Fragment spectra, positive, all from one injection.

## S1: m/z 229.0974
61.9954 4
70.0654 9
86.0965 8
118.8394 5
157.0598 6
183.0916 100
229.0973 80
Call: Best ion formula, uncertain: C13H13N2O2+. Estimated probability 0.76. Retention time: 136 s.
Peaks:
- 229.0973 C13H13N2O2+ (precursor)
- 183.0916 C12H11N2+ (loss of CH2O2)
- 70.0654 C4H8N+
Possible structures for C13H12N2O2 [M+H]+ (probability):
- CC1=NC(C(=O)O)Cc2c1[nH]c1ccccc21: 32%
- something else: 68%

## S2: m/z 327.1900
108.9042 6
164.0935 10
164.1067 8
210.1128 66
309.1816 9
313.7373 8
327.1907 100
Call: Formula candidates: C16H27N2O5+ (score 0.53, explains 63%). Top candidate: [M+H]+ of C16H26N2O5. Assuming C16H27N2O5+: peaks explained: 309.1816 C16H25N2O4+, 210.1128 C11H16NO3+, 164.1067 C10H14NO+. Retention time: 139 s.

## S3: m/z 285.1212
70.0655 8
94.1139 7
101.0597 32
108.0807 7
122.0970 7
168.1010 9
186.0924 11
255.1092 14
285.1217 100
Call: C14H18N2NaO3+; most likely C14H18N2O3 as [M+Na]+. No structure assigned. This scan alone may not settle the call. Estimated probability 0.72. Retention time: 138 s.
Peaks:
- 285.1217 C14H18N2NaO3+ (precursor)
- 255.1092 C13H16N2NaO2+ (loss of CH2O)
- 168.1010 C9H14NO2+
- 122.0970 C8H12N+
- 108.0807 C7H10N+
- 101.0597 C5H9O2+
- 70.0655 C4H8N+

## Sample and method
Species: Rattus
Mass spectrometer: Q Exactive
Preparation in this study: Cecum samples analysed by C18 reversed-phase UHPLC on a Thermo Q Exactive, positive polarity LC-MS/MS, 5 uL injection.
Material: cecum
Method: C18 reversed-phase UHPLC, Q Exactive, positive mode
Dataset: SEED - Rat Cecum
